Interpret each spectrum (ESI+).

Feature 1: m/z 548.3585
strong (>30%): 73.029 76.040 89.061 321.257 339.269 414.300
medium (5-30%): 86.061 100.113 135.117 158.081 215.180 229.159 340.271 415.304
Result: C31H50NO7+; most likely C31H49NO7 as [M+H]+. No structure assigned. Likely class: Steroids and steroid derivatives. It comes off at 14.4 min.
Assigned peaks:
  m/z 73.029 C3H5O2+
  m/z 76.040 C2H6NO2+
  m/z 86.061 C4H8NO+
  m/z 100.113 C6H14N+
  m/z 135.117 C10H15+
  m/z 158.081 C7H12NO3+
  m/z 215.180 C16H23+
  m/z 229.159 C16H21O+
  m/z 321.257 C24H33+
  m/z 339.269 C24H35O+
  m/z 414.300 C26H40NO3+ (C5H10O4 lost)
Possible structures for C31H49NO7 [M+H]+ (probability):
  0.10 CC(=O)CCC(=O)OC1CCC2(C)C(CCC3C2CC(O)C2(C)C(C(C)CCC(=O)NCC(=O)O)CCC32)C1 (in silico)
  0.04 CC(=O)CCC(=O)OC1CC2C(CCC3CC(O)CCC32C)C2CCC(C(C)CCC(=O)NCC(=O)O)C12C (in silico)
  0.86 not listed

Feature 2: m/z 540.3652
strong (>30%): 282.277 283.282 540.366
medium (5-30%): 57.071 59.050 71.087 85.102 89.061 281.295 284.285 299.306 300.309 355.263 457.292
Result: Best ion formula, uncertain: C26H55NO8P+. It comes off at 14.8 min.
Assigned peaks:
  m/z 57.071 C4H9+
  m/z 59.050 C3H7O+
  m/z 71.087 C5H11+
  m/z 85.102 C6H13+
  m/z 89.061 C4H9O2+
  m/z 355.263 C17H40O5P+ (C9H15NO3 lost)
  m/z 457.292 C21H46O8P+ (C5H9N lost)
  m/z 540.366 C26H55NO8P+ (precursor)

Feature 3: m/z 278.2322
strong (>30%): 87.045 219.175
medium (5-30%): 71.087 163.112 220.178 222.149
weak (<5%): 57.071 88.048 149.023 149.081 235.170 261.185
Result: Best ion formula, uncertain: C14H32NO4+. Another ion of the same compound would help confirm this. Some main peaks are unassigned, so the spectrum may be mixed. It comes off at 14.5 min.

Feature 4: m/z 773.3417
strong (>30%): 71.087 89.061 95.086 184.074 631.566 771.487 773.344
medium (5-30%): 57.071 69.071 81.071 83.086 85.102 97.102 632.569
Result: Fragments with one fitting formula: 97.102 C7H13+, 95.086 C7H11+, 89.061 C4H9O2+, 85.102 C6H13+, 83.086 C6H11+, 81.071 C6H9+, 71.087 C5H11+, 69.071 C5H9+, 57.071 C4H9+. Possible markers: 89.061 (polyethylene glycol unit). It comes off at 14.8 min.

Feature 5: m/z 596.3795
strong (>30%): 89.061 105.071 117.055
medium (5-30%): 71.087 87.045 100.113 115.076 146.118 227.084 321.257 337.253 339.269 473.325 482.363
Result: Fragments with one fitting formula: 117.055 C5H9O3+, 105.071 C8H9+, 100.113 C6H14N+, 89.061 C4H9O2+, 87.045 C4H7O2+, 71.087 C5H11+. Possible markers: 89.061 (polyethylene glycol unit). It comes off at 14.6 min.

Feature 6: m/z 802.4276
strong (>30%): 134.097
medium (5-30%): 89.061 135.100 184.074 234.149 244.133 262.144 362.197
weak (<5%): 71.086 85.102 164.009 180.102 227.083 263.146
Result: Fragments with one fitting formula: 134.097 C9H12N+, 89.061 C4H9O2+. It comes off at 14.6 min.

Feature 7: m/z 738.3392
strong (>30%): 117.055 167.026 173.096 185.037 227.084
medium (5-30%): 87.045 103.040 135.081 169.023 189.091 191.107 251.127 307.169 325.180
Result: Fragments with one fitting formula: 117.055 C5H9O3+, 103.040 C4H7O3+, 87.045 C4H7O2+. It comes off at 14.8 min.

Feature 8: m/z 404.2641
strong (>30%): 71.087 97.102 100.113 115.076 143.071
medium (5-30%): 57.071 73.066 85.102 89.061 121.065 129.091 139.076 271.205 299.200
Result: Best ion formula, uncertain: C20H38NO7+. It comes off at 14.7 min.
Assigned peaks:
  m/z 57.071 C4H9+
  m/z 71.087 C5H11+
  m/z 73.066 C4H9O+
  m/z 85.102 C6H13+
  m/z 89.061 C4H9O2+
  m/z 97.102 C7H13+
  m/z 115.076 C6H11O2+
  m/z 121.065 C8H9O+
  m/z 129.091 C7H13O2+
  m/z 139.076 C8H11O2+
  m/z 271.205 C19H27O+ (CH11NO6 lost)

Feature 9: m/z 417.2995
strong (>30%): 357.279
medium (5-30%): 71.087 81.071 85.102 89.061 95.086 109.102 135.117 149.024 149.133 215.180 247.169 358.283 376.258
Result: Best ion formula, uncertain: C26H41O4+. Likely class: Steroids and steroid derivatives. It comes off at 14.8 min.
Assigned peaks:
  m/z 71.087 C5H11+
  m/z 81.071 C6H9+
  m/z 85.102 C6H13+
  m/z 95.086 C7H11+
  m/z 109.102 C8H13+
  m/z 135.117 C10H15+
  m/z 149.024 C8H5O3+
  m/z 149.133 C11H17+
  m/z 215.180 C16H23+
  m/z 247.169 C16H23O2+ (C10H18O2 lost)
  m/z 357.279 C24H37O2+ (C2H4O2 lost)

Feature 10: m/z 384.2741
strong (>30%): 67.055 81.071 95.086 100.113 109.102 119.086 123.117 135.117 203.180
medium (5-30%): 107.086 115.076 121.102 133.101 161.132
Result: Best ion formula, uncertain: C21H38NO5+. It comes off at 14.5 min.
Assigned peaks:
  m/z 67.055 C5H7+
  m/z 81.071 C6H9+
  m/z 95.086 C7H11+
  m/z 107.086 C8H11+
  m/z 109.102 C8H13+
  m/z 115.076 C6H11O2+
  m/z 119.086 C9H11+
  m/z 121.102 C9H13+
  m/z 123.117 C9H15+
  m/z 133.101 C10H13+
  m/z 135.117 C10H15+
  m/z 161.132 C12H17+
  m/z 203.180 C15H23+ (C6H15NO5 lost)

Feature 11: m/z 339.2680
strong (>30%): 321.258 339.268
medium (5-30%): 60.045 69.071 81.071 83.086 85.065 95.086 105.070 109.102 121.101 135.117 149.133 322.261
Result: Best ion formula, uncertain: C24H35O+. It comes off at 14.7 min.
Assigned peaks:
  m/z 69.071 C5H9+
  m/z 81.071 C6H9+
  m/z 83.086 C6H11+
  m/z 85.065 C5H9O+
  m/z 95.086 C7H11+
  m/z 105.070 C8H9+
  m/z 109.102 C8H13+
  m/z 121.101 C9H13+
  m/z 135.117 C10H15+
  m/z 149.133 C11H17+ (C13H18O lost)
  m/z 321.258 C24H33+ (H2O lost)
  m/z 339.268 C24H35O+ (precursor)

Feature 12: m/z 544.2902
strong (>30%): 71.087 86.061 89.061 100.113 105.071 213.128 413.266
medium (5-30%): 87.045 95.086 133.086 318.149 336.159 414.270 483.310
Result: Best ion formula, uncertain: C30H42NO8+. It comes off at 14.7 min.
Assigned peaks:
  m/z 71.087 C5H11+
  m/z 86.061 C4H8NO+
  m/z 87.045 C4H7O2+
  m/z 95.086 C7H11+
  m/z 100.113 C6H14N+
  m/z 105.071 C8H9+
  m/z 213.128 C15H17O+
  m/z 318.149 C18H22O5+•
  m/z 336.159 C21H22NO3+

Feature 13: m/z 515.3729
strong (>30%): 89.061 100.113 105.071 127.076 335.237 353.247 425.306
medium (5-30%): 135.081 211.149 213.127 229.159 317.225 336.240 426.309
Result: Fragments with one fitting formula: 105.071 C8H9+, 100.113 C6H14N+, 89.061 C4H9O2+. Possible markers: 89.061 (polyethylene glycol unit). It comes off at 14.7 min.

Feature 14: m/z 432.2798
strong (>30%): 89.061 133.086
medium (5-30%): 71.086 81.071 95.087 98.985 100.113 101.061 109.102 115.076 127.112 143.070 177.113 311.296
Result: [M+NH4]+ of C18H38O10; probably Nonaethylene glycol, OCCOCCOCCOCCOCCOCCOCCOCCOCCO or a near isomer. It comes off at 14.7 min.
Assigned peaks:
  m/z 71.086 C5H11+
  m/z 81.071 C6H9+
  m/z 89.061 C4H9O2+
  m/z 95.087 C7H11+
  m/z 101.061 C5H9O2+
  m/z 109.102 C8H13+
  m/z 115.076 C6H11O2+
  m/z 127.112 C8H15O+
  m/z 133.086 C6H13O3+
  m/z 177.113 C8H17O4+
Possible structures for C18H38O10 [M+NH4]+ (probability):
  0.41 Nonaethylene glycol, OCCOCCOCCOCCOCCOCCOCCOCCOCCO
  0.59 not listed

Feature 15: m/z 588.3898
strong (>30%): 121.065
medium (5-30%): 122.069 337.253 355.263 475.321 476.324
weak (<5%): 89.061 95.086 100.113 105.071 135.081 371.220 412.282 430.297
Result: C34H54NO7+; most likely C34H50O7 as [M+NH4]+. No structure assigned. It comes off at 14.6 min.
Assigned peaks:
  m/z 121.065 C8H9O+
  m/z 337.253 C24H33O+
  m/z 355.263 C24H35O2+
  m/z 475.321 C32H43O3+ (C2H11NO4 lost)
Possible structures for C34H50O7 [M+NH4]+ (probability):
  0.08 COc1ccc(COC(=O)CCC(C)C2CCC3C4C(OC(C)=O)CC5CC(O)CCC5(C)C4CC(O)C23C)cc1 (in silico)
  0.04 COc1ccc(COC(=O)CCC(C)C2CCC3C4C(O)CC5CC(OC(C)=O)CCC5(C)C4CC(O)C23C)cc1 (in silico)
  0.88 not listed

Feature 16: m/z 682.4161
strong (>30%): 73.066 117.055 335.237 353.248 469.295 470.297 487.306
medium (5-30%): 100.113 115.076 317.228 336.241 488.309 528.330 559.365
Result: Fragments with one fitting formula: 117.055 C5H9O3+, 100.113 C6H14N+, 73.066 C4H9O+. It comes off at 14.4 min.

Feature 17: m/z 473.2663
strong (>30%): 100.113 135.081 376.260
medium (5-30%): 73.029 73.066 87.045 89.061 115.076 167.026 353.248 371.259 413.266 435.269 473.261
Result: Formula candidates: C26H37N2O6+, score 0.10. Fragments with one fitting formula: 100.113 C6H14N+, 89.061 C4H9O2+, 87.045 C4H7O2+, 73.066 C4H9O+, 73.029 C3H5O2+. Possible markers: 89.061 (polyethylene glycol unit). It comes off at 14.8 min.

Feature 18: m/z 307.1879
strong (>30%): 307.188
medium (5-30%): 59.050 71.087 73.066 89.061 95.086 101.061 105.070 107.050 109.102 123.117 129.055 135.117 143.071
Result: Best ion formula, uncertain: C16H28NaO4+. Another ion of the same compound would help confirm this. It comes off at 14.5 min.
Assigned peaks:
  m/z 59.050 C3H7O+
  m/z 71.087 C5H11+
  m/z 73.066 C4H9O+
  m/z 95.086 C7H11+
  m/z 101.061 C5H9O2+
  m/z 105.070 C8H9+
  m/z 107.050 C7H7O+
  m/z 109.102 C8H13+ (C8H15NaO4 lost)
  m/z 123.117 C9H15+ (C7H13NaO4 lost)
  m/z 129.055 C6H9O3+ (C10H19NaO lost)
  m/z 135.117 C10H15+ (C6H13NaO4 lost)
  m/z 307.188 C16H28NaO4+ (precursor)

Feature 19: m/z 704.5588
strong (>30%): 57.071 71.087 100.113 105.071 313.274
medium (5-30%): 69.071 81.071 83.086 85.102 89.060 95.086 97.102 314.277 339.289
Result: Probably PE O-34:1, C39H78NO7P, as [M+H]+. It comes off at 14.6 min.
Assigned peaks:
  m/z 57.071 C4H9+
  m/z 69.071 C5H9+
  m/z 71.087 C5H11+
  m/z 81.071 C6H9+
  m/z 83.086 C6H11+
  m/z 85.102 C6H13+
  m/z 95.086 C7H11+
  m/z 97.102 C7H13+
  m/z 100.113 C6H14N+
  m/z 105.071 C8H9+
  m/z 313.274 C19H37O3+
  m/z 339.289 C21H39O3+

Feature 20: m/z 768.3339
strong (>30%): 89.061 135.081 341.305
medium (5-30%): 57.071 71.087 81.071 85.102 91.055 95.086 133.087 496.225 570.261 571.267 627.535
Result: Fragments with one fitting formula: 95.086 C7H11+, 91.055 C7H7+, 89.061 C4H9O2+, 85.102 C6H13+, 81.071 C6H9+, 71.087 C5H11+, 57.071 C4H9+. Possible markers: 89.061 (polyethylene glycol unit). It comes off at 14.6 min.

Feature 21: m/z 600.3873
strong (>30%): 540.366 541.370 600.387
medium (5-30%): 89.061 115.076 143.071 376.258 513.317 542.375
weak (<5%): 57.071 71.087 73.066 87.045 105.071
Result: Best ion formula, uncertain: C33H55NNaO7+. It comes off at 14.4 min.
Assigned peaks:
  m/z 105.071 C8H9+
  m/z 115.076 C6H11O2+
  m/z 540.366 C31H51NNaO5+ (C2H4O2 lost)
  m/z 600.387 C33H55NNaO7+ (precursor)

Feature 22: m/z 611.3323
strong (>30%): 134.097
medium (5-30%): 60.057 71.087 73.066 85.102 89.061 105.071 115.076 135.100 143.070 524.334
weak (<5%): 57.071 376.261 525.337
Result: Fragments with one fitting formula: 134.097 C9H12N+, 105.071 C8H9+, 89.061 C4H9O2+, 85.102 C6H13+, 73.066 C4H9O+, 71.087 C5H11+. Possible markers: 89.061 (polyethylene glycol unit). It comes off at 14.8 min.

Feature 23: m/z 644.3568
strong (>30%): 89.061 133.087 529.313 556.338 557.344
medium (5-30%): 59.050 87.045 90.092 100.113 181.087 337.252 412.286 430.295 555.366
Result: Best ion formula, uncertain: C28H50N7O10+. This spectrum alone may not be enough to confirm it. It comes off at 14.6 min.
Assigned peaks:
  m/z 59.050 C3H7O+
  m/z 87.045 C4H7O2+
  m/z 89.061 C4H9O2+
  m/z 90.092 C4H12NO+
  m/z 100.113 C6H14N+
  m/z 133.087 C6H13O3+
  m/z 181.087 C10H13O3+
  m/z 555.366 C27H49N5O7+•
  m/z 556.338 C26H46N5O8+ (C2H4N2O2 lost)

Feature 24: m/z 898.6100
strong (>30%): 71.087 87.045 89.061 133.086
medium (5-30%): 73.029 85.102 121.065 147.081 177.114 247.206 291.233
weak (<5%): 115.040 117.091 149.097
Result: [M+NH4]+ of C45H84O16; a weak lead is CCCCCCCCCc1ccc(OCCOCCOCCOCCOCCOCCOCCOCCOCCOCCOCCOCCOCCOCCOCCO)cc1 or something close to it. It comes off at 14.6 min.
Assigned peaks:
  m/z 71.087 C5H11+
  m/z 73.029 C3H5O2+
  m/z 85.102 C6H13+
  m/z 87.045 C4H7O2+
  m/z 89.061 C4H9O2+
  m/z 115.040 C5H7O3+
  m/z 117.091 C6H13O2+
  m/z 121.065 C8H9O+
  m/z 133.086 C6H13O3+
  m/z 147.081 C10H11O+
  m/z 149.097 C10H13O+
  m/z 177.114 C8H17O4+
  m/z 247.206 C17H27O+
  m/z 291.233 C19H31O2+
Possible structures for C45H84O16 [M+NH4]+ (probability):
  0.39 CCCCCCCCCc1ccc(OCCOCCOCCOCCOCCOCCOCCOCCOCCOCCOCCOCCOCCOCCOCCO)cc1
  0.04 CCC(C)CCC(CC)c1ccc(OCCOCCOCCOCCOCCOCCOCCOCCOCCOCCOCCOCCOCCOCCOCCO)cc1
  0.57 not listed

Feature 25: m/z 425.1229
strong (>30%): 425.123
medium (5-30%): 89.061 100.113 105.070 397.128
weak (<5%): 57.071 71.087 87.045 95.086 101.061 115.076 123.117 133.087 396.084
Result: Best ion formula, uncertain: C23H21O8+. A better scan would help confirm this. It comes off at 14.6 min.
Assigned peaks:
  m/z 57.071 C4H9+
  m/z 71.087 C5H11+
  m/z 87.045 C4H7O2+
  m/z 89.061 C4H9O2+
  m/z 95.086 C7H11+
  m/z 101.061 C5H9O2+
  m/z 105.070 C8H9+
  m/z 115.076 C6H11O2+
  m/z 396.084 C21H16O8+•
  m/z 397.128 C22H21O7+ (CO lost)
  m/z 425.123 C23H21O8+ (precursor)

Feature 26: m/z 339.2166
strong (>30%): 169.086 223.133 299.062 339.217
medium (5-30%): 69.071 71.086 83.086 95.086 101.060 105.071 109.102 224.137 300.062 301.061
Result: C19H31O5+; most likely C19H30O5 as [M+H]+. No structure assigned. It comes off at 14.5 min.
Assigned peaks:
  m/z 69.071 C5H9+
  m/z 71.086 C5H11+
  m/z 83.086 C6H11+
  m/z 95.086 C7H11+
  m/z 101.060 C5H9O2+
  m/z 105.071 C8H9+
  m/z 109.102 C8H13+
  m/z 169.086 C9H13O3+ (C10H18O2 lost)
  m/z 223.133 C13H19O3+ (C6H12O2 lost)
  m/z 339.217 C19H31O5+ (precursor)

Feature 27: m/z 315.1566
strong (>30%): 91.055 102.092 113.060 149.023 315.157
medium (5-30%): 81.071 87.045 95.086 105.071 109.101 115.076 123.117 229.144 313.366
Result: Best ion formula, uncertain: C17H24NaO4+. It comes off at 14.4 min.
Assigned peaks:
  m/z 81.071 C6H9+
  m/z 87.045 C4H7O2+
  m/z 91.055 C7H7+
  m/z 95.086 C7H11+
  m/z 105.071 C8H9+
  m/z 109.101 C8H13+
  m/z 113.060 C6H9O2+
  m/z 115.076 C6H11O2+
  m/z 123.117 C9H15+ (C8H9NaO4 lost)
  m/z 149.023 C8H5O3+ (C9H19NaO lost)
  m/z 229.144 C12H21O4+ (C5H3Na lost)
  m/z 315.157 C17H24NaO4+ (precursor)

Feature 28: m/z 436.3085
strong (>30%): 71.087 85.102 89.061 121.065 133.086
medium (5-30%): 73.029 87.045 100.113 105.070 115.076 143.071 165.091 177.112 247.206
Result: Formula candidates: C22H46NO5S+, score 0.47; C25H42NO5+, score 0.22. Fragments with one fitting formula: 105.070 C8H9+, 100.113 C6H14N+, 89.061 C4H9O2+, 87.045 C4H7O2+, 85.102 C6H13+, 73.029 C3H5O2+, 71.087 C5H11+. Possible markers: 89.061 (polyethylene glycol unit). It comes off at 14.4 min.

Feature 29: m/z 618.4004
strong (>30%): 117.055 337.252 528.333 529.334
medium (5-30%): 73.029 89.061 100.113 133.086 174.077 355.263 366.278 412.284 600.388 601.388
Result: Formula candidates: C35H56NO8+, score 0.78. The first would be C35H55NO8 as [M+H]+. Under C35H56NO8+: fragment formulas: 600.388 C35H54NO7+, 528.333 C31H46NO6+, 355.263 C24H35O2+, 337.252 C24H33O+, 174.077 C7H12NO4+, 117.055 C5H9O3+, 100.113 C6H14N+, 73.029 C3H5O2+. It comes off at 14.4 min.

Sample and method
Organism: Fusarium fujikuroi
Instrument: Q Exactive
Study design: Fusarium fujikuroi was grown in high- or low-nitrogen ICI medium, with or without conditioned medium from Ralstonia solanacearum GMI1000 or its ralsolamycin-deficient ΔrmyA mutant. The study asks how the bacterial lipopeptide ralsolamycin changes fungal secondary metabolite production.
This injection: medium: high-nitrogen ICI medium (60 mM NH4NO3); material: culture extract; treatment: conditioned medium of R. solanacearum ΔrmyA mutant (no ralsolamycin)
Data set: Fusarium
